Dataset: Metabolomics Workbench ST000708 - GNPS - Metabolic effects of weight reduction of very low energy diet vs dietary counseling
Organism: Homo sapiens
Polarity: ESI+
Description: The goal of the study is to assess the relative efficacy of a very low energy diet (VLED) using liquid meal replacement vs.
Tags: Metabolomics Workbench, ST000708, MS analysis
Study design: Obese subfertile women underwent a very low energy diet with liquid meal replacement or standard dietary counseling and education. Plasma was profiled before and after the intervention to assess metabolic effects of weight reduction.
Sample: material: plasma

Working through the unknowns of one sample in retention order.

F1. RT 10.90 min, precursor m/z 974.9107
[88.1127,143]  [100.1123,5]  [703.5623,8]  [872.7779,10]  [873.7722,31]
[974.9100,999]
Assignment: Ion formula probably C62H120NO6+. Estimated probability 0.63.

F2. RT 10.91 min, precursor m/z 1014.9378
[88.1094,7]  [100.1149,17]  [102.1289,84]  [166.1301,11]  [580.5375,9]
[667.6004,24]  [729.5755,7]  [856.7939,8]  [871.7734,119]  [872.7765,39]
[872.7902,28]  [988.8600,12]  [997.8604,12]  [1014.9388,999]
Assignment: Ion formula probably C65H124NO6+. A better scan would help confirm this.

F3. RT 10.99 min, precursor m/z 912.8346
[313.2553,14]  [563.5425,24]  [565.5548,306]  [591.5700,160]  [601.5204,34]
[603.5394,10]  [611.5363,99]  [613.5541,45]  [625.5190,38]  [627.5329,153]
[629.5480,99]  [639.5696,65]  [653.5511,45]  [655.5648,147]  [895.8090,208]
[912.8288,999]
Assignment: Neutral losses: NH3 to 895.8090. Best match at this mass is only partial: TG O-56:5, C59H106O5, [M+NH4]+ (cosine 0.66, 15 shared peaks). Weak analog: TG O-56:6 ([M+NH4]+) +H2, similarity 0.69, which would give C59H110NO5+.

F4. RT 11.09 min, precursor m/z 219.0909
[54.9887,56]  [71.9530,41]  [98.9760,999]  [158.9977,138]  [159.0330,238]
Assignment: Likely metal adduct ion. Estimated probability 0.71.

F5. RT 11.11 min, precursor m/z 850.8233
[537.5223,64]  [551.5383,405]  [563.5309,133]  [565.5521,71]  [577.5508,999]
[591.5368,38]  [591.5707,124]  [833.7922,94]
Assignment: The ion is C54H108NO5+.

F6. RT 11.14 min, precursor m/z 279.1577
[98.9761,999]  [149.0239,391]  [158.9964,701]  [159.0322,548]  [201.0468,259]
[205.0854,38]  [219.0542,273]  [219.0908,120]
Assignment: Likely calcium adduct ion: CaC10H27N2O4+. Estimated probability 0.73.

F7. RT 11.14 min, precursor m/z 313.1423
[65.0422,78]  [91.0549,903](C7H7+)  [105.0276,75]  [149.0237,999](C8H5O3+ loss of C11H16O)  [205.0842,220]
[226.1132,65]  [239.0695,75](C15H11O3+ loss of C4H10O)  [253.1423,69]  [269.0386,177]  [313.1447,370](precursor)
Assignment: [M+H]+ of C19H20O4; probably Benzyl butyl phthalate, CCCCOC(=O)c1ccccc1C(=O)OCc1ccccc1 or a near isomer. Likely class: Benzene and substituted derivatives. Estimated probability 0.80.
Candidates for C19H20O4 [M+H]+, with the chance of each: 0.44 Benzyl butyl phthalate, CCCCOC(=O)c1ccccc1C(=O)OCc1ccccc1; 0.56 other

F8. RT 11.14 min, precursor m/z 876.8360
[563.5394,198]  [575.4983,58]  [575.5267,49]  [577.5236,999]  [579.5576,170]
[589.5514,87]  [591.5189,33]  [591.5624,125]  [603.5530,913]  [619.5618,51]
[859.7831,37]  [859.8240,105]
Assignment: Ion formula probably C56H110NO5+. A better scan would help confirm this.

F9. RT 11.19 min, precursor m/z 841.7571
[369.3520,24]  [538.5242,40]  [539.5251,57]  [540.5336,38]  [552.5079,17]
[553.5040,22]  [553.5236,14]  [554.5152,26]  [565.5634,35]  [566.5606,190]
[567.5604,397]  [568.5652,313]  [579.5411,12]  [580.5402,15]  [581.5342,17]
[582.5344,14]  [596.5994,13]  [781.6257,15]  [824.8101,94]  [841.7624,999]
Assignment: The ion is C53H102NaO5+. This ion alone may not settle the call.

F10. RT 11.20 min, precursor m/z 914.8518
[547.4742,19](C35H63O4+)  [565.5520,31](C37H73O3+)  [575.5060,93](C37H67O4+)  [577.5215,38](C37H69O4+)  [593.5874,161](C39H77O3+)
[601.5161,192](C39H69O4+)  [603.5368,48](C39H71O4+)  [613.5534,34](C41H73O3+)  [627.5372,18]  [629.5489,426](C41H73O4+)
[631.5672,176](C41H75O4+)  [657.5797,450](C43H77O4+)  [897.8264,87](C59H109O5+ loss of NH3)  [914.8506,999](precursor)
Assignment: Ion C59H112NO5+, likely [M+NH4]+ of C59H108O5; structure open. Likely class: Glycerolipids. Estimated probability 0.90.

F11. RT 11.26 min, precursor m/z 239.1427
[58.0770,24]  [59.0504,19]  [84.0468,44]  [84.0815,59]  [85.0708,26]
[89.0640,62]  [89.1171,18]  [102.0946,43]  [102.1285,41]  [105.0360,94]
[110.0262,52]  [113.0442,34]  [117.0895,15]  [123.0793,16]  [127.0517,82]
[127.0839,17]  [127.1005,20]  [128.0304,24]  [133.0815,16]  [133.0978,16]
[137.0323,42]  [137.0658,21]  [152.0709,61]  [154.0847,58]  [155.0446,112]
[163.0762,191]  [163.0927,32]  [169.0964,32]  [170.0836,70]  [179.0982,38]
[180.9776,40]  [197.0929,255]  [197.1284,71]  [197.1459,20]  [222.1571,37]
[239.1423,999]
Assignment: Small ions: 102.1285 C6H16N+.

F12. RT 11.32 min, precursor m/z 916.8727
[317.2826,61](C22H37O+)  [529.4733,75]  [561.5317,69]  [563.5355,59](C37H71O3+)  [565.5536,999](C37H73O3+)
[575.4858,52]  [575.5168,119]  [587.5190,58]  [587.5369,47](C39H71O3+)  [589.5486,110]
[591.5732,195](C39H75O3+)  [593.5938,451]  [601.5236,178]  [603.5288,43]  [605.5403,72]
[615.5732,626](C41H75O3+)  [617.5842,705](C41H77O3+)  [619.6062,749]  [621.6176,165](C41H81O3+)  [629.5446,217]
[631.5583,103]  [631.5825,67]  [643.6025,983](C43H79O3+)  [643.6516,41]  [645.6173,355](C43H81O3+)
[647.6082,55]  [647.6385,183]  [657.5731,119]  [658.5683,56]  [659.5970,218](C43H79O4+)
[671.6345,56](C45H83O3+)  [821.4755,47]  [881.8337,116](C59H109O4+ loss of H2O + NH3)  [899.8362,705](C59H111O5+ loss of NH3)  [899.9322,58]
[913.8299,98]
Assignment: Ion C59H114NO5+, likely [M+NH4]+ of C59H110O5; structure open. Estimated probability 0.90.

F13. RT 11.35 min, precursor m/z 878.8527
[563.5438,105]  [565.5598,190]  [577.5250,399]  [579.5272,147]  [579.5732,522](C38H75O3+)
[591.5578,279]  [591.5883,89]  [593.5276,57]  [593.5788,59]  [605.5845,999](C40H77O3+)
[619.5736,54]  [621.5717,32]  [861.8054,99]  [861.8342,163]
Assignment: Ion formula probably C56H112NO5+. Estimated probability 0.78.

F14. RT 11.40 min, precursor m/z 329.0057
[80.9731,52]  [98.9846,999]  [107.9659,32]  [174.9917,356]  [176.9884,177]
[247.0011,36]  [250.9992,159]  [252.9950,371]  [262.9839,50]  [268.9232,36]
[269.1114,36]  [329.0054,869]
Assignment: Ion formula probably C9H19Cl3O4P+. The selected precursor is its M+2 isotope peak.

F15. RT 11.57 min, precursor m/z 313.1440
[91.0552,773](C7H7+)  [105.0290,86]  [149.0226,999](C8H5O3+ loss of C11H16O)  [187.0291,53]  [205.0868,247](C12H13O3+ loss of C7H8O)
[239.0720,31]  [269.0361,142]  [313.1419,311](precursor)
Assignment: [M+H]+ of C19H20O4; probably Benzyl butyl phthalate, CCCCOC(=O)c1ccccc1C(=O)OCc1ccccc1 or a near isomer. Estimated probability 0.81.
Candidates for C19H20O4 [M+H]+, with the chance of each: 0.45 Benzyl butyl phthalate, CCCCOC(=O)c1ccccc1C(=O)OCc1ccccc1; 0.55 other

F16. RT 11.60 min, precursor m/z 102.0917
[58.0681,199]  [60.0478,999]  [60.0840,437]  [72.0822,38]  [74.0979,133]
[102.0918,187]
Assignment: Ion formula probably C5H12NO+. Much of the strong signal is not assigned to this ion.
